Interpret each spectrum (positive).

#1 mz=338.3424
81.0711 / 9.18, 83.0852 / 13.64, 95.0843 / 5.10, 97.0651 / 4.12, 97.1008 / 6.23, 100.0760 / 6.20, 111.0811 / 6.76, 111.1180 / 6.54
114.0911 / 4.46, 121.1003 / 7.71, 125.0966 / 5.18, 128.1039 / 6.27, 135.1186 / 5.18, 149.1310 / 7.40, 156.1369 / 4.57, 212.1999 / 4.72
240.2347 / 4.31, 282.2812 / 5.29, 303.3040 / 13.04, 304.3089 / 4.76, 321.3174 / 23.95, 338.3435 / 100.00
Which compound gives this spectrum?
Ion formula C22H44NO+; adduct and structure open. This scan alone may not settle the call. Eluted at 7.4 min.

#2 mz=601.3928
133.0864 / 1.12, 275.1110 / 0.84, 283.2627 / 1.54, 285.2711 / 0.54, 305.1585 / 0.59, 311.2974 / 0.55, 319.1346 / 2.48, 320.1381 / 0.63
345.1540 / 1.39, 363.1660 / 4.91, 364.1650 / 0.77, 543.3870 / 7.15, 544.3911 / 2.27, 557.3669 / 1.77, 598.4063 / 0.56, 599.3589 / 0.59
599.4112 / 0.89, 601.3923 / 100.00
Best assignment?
[M+Na]+ of C30H58O10; probably CCCCCCCCCCCCCCCC(=O)OCCOCCOCCOCCOCCOCCOCC(=O)O or a near isomer. (p = 0.74). Eluted at 5.8 min.
Annotated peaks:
  m/z 601.3923 precursor
  m/z 363.1660 C16H27O9+
  m/z 345.1540 C14H26NaO8+
  m/z 283.2627 C18H35O2+
  m/z 133.0864 C6H13O3+
Possible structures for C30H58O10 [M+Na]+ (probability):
  CCCCCCCCCCCCCCCC(=O)OCCOCCOCCOCCOCCOCCOCC(=O)O (74%)
  something else (26%)

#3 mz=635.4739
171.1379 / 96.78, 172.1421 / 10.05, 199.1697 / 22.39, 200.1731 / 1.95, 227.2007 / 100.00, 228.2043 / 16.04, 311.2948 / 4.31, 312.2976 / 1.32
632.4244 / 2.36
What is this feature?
[M+H]+ of C34H66O10; a weak lead is CCCCCCCCCCCC(=O)OCCOCCOCCOCCOCCOCCOCCOC(=O)CCCCCCC or something close to it. (p = 0.69). Eluted at 6.5 min.
Annotated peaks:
  m/z 311.2948 C20H39O2+
  m/z 227.2007 C14H27O2+
  m/z 199.1697 C12H23O2+
  m/z 171.1379 C10H19O2+
Possible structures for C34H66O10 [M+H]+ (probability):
  CCCCCCCCCCCC(=O)OCCOCCOCCOCCOCCOCCOCCOC(=O)CCCCCCC (69%)
  something else (31%)

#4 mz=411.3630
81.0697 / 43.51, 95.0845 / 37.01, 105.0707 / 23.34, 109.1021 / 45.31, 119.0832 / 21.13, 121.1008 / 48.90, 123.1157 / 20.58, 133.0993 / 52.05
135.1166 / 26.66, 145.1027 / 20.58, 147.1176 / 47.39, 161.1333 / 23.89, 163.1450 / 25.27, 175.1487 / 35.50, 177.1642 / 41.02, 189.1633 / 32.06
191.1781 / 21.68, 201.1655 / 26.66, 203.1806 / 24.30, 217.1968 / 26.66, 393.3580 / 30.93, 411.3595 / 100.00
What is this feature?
Ion formula C29H47O+; adduct and structure open. (p = 1.00). Eluted at 6.4 min.
Annotated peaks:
  m/z 411.3595 precursor
  m/z 203.1806 C15H23+
  m/z 191.1781 C14H23+
  m/z 189.1633 C14H21+
  m/z 177.1642 C13H21+
  m/z 175.1487 C13H19+
  m/z 161.1333 C12H17+
  m/z 147.1176 C11H15+
  m/z 135.1166 C10H15+
  m/z 123.1157 C9H15+
  m/z 121.1008 C9H13+
  m/z 109.1021 C8H13+
  m/z 105.0707 C8H9+
  m/z 95.0845 C7H11+
  m/z 81.0697 C6H9+

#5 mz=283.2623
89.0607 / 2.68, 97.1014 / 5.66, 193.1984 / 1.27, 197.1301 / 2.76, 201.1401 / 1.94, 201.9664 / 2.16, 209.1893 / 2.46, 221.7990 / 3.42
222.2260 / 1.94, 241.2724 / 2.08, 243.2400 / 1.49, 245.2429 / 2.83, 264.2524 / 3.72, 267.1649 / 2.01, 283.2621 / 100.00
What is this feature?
Ion formula probably C18H35O2+. Eluted at 6.2 min.

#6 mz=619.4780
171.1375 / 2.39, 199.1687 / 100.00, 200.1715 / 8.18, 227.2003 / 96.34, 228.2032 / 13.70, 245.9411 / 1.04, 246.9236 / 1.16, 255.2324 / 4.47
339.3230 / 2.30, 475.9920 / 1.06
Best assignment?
[M+H]+ of C34H66O9; probably CCCCCCCCCCCC(=O)OCCOCCOCCOCCOCCOCCOC(=O)CCCCCCCCC or a near isomer. (p = 0.78). Eluted at 7.2 min.
Annotated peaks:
  m/z 255.2324 C16H31O2+
  m/z 227.2003 C14H27O2+
  m/z 199.1687 C12H23O2+

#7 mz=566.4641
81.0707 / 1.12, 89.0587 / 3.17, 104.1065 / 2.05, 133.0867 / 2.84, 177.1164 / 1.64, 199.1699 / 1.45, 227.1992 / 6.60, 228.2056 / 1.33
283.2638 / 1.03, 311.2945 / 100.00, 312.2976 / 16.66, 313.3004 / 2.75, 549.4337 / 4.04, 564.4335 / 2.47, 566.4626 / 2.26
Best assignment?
[M+NH4]+ of C30H60O8; probably CCCCCCCCCCCCCCCCCC(=O)OCCOCCOCCOCCOCCOCCO or a near isomer. (p = 0.71). Eluted at 6.6 min.
Annotated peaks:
  m/z 566.4626 precursor
  m/z 549.4337 C30H61O8+ loss of NH3
  m/z 311.2945 C20H39O2+
  m/z 227.1992 C14H27O2+
Possible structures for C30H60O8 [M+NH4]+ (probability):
  CCCCCCCCCCCCCCCCCC(=O)OCCOCCOCCOCCOCCOCCO (71%)
  something else (29%)

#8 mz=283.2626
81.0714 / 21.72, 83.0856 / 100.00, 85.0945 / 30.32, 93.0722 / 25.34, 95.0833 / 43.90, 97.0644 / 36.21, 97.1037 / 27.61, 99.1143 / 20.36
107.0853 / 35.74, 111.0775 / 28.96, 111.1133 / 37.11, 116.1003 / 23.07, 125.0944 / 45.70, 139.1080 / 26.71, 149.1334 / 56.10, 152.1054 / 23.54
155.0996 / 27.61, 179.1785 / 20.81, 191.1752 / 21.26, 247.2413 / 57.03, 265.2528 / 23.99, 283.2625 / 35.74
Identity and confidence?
Ion formula C18H35O2+; adduct and structure open. This scan alone may not settle the call. Much of the strong signal is not assigned to this ion. Eluted at 6.7 min.

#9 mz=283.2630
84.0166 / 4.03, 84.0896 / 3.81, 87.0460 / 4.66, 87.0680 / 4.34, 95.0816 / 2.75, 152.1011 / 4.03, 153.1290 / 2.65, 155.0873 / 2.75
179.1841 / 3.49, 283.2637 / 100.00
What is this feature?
Ion formula probably C18H35O2+. Eluted at 6.3 min.

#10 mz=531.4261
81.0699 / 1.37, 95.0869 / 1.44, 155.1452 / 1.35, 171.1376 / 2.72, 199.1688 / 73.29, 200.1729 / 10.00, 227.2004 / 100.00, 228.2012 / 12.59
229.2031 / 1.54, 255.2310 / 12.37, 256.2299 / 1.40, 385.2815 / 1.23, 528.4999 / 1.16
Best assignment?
Ion formula probably C30H59O7+. (p = 0.59). Eluted at 7.5 min.
Annotated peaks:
  m/z 255.2310 C16H31O2+
  m/z 227.2004 C14H27O2+
  m/z 199.1688 C12H23O2+
Possible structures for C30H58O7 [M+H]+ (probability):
  CCCCCCCCCCCC(=O)OCCOCCOCCOCCOC(=O)CCCCCCCCC (48%)
  something else (52%)

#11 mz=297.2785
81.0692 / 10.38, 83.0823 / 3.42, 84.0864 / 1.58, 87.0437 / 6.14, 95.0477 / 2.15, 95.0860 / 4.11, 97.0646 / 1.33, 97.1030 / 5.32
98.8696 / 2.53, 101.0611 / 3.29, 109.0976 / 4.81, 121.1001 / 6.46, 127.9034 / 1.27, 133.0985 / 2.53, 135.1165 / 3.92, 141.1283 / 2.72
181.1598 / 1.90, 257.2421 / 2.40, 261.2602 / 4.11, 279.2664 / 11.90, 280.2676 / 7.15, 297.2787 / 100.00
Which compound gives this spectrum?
C19H37O2+; most likely C19H36O2 as [M+H]+. No structure assigned. (p = 0.89). Eluted at 5.7 min.
Annotated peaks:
  m/z 297.2787 precursor
  m/z 279.2664 C19H35O+ loss of H2O
  m/z 141.1283 C9H17O+
  m/z 135.1165 C10H15+
  m/z 121.1001 C9H13+
  m/z 97.0646 C6H9O+
  m/z 95.0860 C7H11+
  m/z 87.0437 C4H7O2+
  m/z 81.0692 C6H9+

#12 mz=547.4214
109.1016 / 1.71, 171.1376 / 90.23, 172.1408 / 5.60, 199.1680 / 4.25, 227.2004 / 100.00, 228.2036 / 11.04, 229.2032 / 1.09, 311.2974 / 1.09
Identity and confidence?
[M+H]+ of C30H58O8; a weak lead is CCCCCCCCCCCC(=O)OCCOCCOCCOCCOCCOC(=O)CCCCCCC or something close to it. (p = 0.70). Eluted at 6.8 min.
Annotated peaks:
  m/z 227.2004 C14H27O2+
  m/z 199.1680 C12H23O2+
  m/z 171.1376 C10H19O2+
Possible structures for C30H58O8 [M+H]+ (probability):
  CCCCCCCCCCCC(=O)OCCOCCOCCOCCOCCOC(=O)CCCCCCC (70%)
  CCCCCCCCCCCC(=O)OCCOCCOCCOCCOCCOC(=O)C(CC)CCCC (8%)
  something else (22%)

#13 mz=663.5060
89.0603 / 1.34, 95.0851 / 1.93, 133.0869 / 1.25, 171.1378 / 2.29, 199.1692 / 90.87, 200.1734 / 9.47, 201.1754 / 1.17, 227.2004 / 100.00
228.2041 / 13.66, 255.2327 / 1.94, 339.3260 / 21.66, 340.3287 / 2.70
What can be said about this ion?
Ion formula probably C36H71O10+. This ion alone may not settle the call. (p = 0.78). Eluted at 7.1 min.
Annotated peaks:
  m/z 339.3260 C22H43O2+
  m/z 227.2004 C14H27O2+
  m/z 199.1692 C12H23O2+

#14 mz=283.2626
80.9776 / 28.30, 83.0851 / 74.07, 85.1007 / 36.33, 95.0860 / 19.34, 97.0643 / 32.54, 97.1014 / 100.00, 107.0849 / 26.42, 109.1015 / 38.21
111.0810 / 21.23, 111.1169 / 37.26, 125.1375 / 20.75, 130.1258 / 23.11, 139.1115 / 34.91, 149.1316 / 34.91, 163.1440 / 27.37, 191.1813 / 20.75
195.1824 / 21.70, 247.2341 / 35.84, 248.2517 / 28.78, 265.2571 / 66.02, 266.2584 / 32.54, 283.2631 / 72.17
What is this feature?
Ion formula C18H35O2+; adduct and structure open. May be an in-source fragment. Eluted at 6.7 min.

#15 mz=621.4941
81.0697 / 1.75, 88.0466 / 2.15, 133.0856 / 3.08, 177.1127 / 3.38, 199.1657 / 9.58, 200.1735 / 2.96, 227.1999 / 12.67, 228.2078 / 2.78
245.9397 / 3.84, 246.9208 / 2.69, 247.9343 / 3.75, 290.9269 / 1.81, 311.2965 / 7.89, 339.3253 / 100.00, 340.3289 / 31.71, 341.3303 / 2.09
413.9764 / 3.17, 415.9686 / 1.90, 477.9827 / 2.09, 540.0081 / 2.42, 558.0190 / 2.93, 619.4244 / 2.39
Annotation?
C34H69O9+; most likely C34H68O9 as [M+H]+. No structure assigned. This scan alone may not settle the call. (p = 0.90). Eluted at 7.2 min.
Annotated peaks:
  m/z 339.3253 C22H43O2+
  m/z 227.1999 C14H27O2+
Possible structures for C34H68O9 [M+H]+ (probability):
  CCCCCCCCCCCCCCCCCCCC(=O)OCCOCCOCCOCCOCCOCCOCCO (in silico) (17%)
  something else (83%)

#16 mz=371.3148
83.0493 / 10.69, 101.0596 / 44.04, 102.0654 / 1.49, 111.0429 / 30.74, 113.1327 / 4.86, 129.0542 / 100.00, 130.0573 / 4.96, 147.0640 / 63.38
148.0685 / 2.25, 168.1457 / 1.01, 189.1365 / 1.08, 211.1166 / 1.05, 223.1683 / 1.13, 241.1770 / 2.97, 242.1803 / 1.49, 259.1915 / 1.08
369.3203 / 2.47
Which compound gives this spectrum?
[M+H]+ of C22H42O4; best candidate, uncertain: Di(2-ethylhexyl) adipate, CCCCC(CC)COC(=O)CCCCC(=O)OCC(CC)CCCC. This scan alone may not settle the call. (p = 0.52). Eluted at 7.2 min.
Annotated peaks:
  m/z 129.0542 C6H9O3+
  m/z 113.1327 C8H17+
  m/z 101.0596 C5H9O2+
  m/z 83.0493 C5H7O+
Possible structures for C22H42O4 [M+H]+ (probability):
  Di(2-ethylhexyl) adipate, CCCCC(CC)COC(=O)CCCCC(=O)OCC(CC)CCCC (52%)
  Dioctyl adipate, CCCCCCCCOC(=O)CCCCC(=O)OCCCCCCCC (7%)
  dioctan-2-yl hexanedioate, CCCCCCC(C)OC(=O)CCCCC(=O)OC(C)CCCCCC (3%)
  something else (38%)

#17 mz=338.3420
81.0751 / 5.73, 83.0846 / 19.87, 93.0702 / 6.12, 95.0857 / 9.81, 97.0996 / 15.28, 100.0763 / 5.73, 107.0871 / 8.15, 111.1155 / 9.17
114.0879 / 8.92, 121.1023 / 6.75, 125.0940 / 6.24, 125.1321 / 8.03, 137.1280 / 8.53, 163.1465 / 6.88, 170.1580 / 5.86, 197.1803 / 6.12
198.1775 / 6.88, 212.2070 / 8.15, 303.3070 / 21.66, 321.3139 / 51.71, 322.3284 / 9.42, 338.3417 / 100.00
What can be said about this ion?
Ion formula C22H44NO+; adduct and structure open. This scan alone may not settle the call. Eluted at 7.4 min.

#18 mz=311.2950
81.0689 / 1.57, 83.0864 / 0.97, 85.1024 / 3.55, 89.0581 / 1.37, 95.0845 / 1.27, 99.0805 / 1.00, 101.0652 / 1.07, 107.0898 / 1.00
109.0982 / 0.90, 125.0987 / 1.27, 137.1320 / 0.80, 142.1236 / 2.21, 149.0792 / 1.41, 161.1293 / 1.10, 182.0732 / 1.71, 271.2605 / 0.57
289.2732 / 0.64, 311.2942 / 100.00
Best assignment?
C20H39O2+; most likely C20H38O2 as [M+H]+. No structure assigned. Eluted at 6.8 min.

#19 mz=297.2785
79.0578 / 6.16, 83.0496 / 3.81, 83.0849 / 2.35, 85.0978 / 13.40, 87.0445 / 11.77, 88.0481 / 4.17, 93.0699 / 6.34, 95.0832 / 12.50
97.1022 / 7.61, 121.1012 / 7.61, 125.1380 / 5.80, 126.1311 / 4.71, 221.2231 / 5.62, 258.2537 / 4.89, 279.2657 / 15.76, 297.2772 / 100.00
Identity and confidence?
C19H37O2+; most likely C19H36O2 as [M+H]+. No structure assigned. Eluted at 5.7 min.

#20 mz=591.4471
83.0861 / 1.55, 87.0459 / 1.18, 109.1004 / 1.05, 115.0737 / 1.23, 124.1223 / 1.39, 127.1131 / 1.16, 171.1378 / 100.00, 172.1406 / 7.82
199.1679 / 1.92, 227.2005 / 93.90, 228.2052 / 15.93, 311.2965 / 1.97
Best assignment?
[M+H]+ of C32H62O9; probably CCCCCCCCCCCC(=O)OCCOCCOCCOCCOCCOCCOC(=O)CCCCCCC or a near isomer. (p = 0.73). Eluted at 6.7 min.
Annotated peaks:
  m/z 227.2005 C14H27O2+
  m/z 171.1378 C10H19O2+
Possible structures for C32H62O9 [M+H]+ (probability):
  CCCCCCCCCCCC(=O)OCCOCCOCCOCCOCCOCCOC(=O)CCCCCCC (73%)
  CCCCCCCCCCCC(=O)OCCOCCOCCOCCOCCOCCOC(=O)C(CC)CCCC (3%)
  something else (24%)

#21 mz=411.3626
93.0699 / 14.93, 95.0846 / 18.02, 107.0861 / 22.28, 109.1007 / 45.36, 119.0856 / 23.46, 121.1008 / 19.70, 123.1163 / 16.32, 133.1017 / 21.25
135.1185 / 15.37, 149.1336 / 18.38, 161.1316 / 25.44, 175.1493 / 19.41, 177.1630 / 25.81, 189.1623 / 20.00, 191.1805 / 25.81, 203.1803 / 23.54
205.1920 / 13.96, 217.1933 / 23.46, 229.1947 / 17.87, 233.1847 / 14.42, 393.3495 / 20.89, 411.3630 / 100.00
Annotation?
C29H47O+; most likely C29H46O as [M+H]+. No structure assigned. Class: Prenol lipids. (p = 0.84). Eluted at 6.4 min.
Annotated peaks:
  m/z 411.3630 precursor
  m/z 393.3495 C29H45+ loss of H2O
  m/z 229.1947 C17H25+
  m/z 203.1803 C15H23+
  m/z 191.1805 C14H23+
  m/z 177.1630 C13H21+
  m/z 161.1316 C12H17+
  m/z 133.1017 C10H13+
  m/z 123.1163 C9H15+
  m/z 121.1008 C9H13+
  m/z 119.0856 C9H11+
  m/z 109.1007 C8H13+
  m/z 107.0861 C8H11+
  m/z 95.0846 C7H11+
  m/z 93.0699 C7H9+
Possible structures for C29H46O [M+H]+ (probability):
  CC1(C)CCC2CCC3(C)C(=CCC4C5(C)CCC(=O)C(C)(C)C5CCC43C)C2C1 (29%)
  CC1CCC2(C)CCC3(C)C(=CCC4C5(C)CCC(=O)C(C)C5CCC43C)C2C1C (3%)
  something else (68%)

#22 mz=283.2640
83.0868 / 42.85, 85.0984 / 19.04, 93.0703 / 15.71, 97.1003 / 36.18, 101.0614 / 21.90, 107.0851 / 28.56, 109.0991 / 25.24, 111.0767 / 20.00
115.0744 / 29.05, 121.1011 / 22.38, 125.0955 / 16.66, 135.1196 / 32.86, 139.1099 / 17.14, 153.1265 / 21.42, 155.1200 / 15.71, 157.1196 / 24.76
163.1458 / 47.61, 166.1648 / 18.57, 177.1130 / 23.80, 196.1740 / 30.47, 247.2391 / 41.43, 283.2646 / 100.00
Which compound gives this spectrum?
Ion formula C18H35O2+; adduct and structure open. Much of the strong signal is not assigned to this ion. Eluted at 6.8 min.

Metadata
Organism: Homo sapiens
Instrument: maXis
Study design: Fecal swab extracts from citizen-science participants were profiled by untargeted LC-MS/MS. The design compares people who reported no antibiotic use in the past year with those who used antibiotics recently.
Material: feces (swab extract)
Method: RP C18 LC-MS/MS positive, maXis qTOF
Extract: 90% ethanol
Study: AMG 500 antibiotics 09222016
Tags: Fecal, American Gut, antibiotic
